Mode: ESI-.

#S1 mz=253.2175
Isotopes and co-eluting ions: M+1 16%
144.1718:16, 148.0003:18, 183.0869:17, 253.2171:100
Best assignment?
Ion formula C16H29O2-; adduct and structure open. This scan alone may not settle the call. RT = 776 s Collision energy 77.

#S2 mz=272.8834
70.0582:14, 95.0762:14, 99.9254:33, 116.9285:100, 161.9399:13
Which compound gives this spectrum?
Reads as inorganic or metal-containing ion. RT = 776 s Collision energy 77.

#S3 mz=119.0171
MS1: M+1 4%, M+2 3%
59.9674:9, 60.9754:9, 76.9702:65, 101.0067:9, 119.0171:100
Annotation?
Ion formula probably C4H7O2S-. Likely class: Sulfonyls. RT = 774 s Collision energy 77.
Annotated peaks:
- 119.0171: precursor
- 101.0067: C4H5OS- (loss of H2O)
- 76.9702: CHO2S- (loss of C3H6)
- 60.9754: CHOS- (loss of C3H6O)

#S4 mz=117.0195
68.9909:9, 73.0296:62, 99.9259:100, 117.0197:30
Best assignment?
Ion formula C4H5O4-; adduct and structure open. This scan alone may not settle the call. The spectrum may be mixed. RT = 776 s Collision energy 77.

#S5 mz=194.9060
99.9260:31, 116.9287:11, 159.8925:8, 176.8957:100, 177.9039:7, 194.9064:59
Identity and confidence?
Reads as inorganic or metal-containing ion. RT = 774 s Collision energy 77.

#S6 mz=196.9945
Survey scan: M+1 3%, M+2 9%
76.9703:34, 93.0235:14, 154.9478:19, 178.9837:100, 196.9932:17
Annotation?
Ion formula probably C5H9O4S2-. This scan alone may not settle the call. RT = 775 s Collision energy 77.
Structure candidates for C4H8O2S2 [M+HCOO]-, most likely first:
- 0.20 1,2-dithiane-4,5-diol, OC1CSSCC1O
- 0.80 none of these
Annotated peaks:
- 196.9932: precursor
- 178.9837: C5H7O3S2- (loss of H2O)
- 154.9478: C2H3O4S2- (loss of C3H6)
- 76.9703: CHO2S-

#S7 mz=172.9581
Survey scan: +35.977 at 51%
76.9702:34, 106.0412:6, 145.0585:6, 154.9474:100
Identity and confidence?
Ion formula C2H5O5S2-; adduct and structure open. This scan alone may not settle the call. RT = 776 s Collision energy 77.
Annotated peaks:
- 154.9474: C2H3O4S2- (loss of H2O)
- 76.9702: CHO2S- (loss of CH4O3S)

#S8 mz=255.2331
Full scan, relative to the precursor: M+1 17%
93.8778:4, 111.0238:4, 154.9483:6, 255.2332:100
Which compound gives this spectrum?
Ion formula C16H31O2-; adduct and structure open. This scan alone may not settle the call. RT = 776 s Collision energy 77.

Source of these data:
Mass spectrometer: Thermo Orbitrap Exploris 240
Run type: blank
Run details: material: Bacterial cells
Study: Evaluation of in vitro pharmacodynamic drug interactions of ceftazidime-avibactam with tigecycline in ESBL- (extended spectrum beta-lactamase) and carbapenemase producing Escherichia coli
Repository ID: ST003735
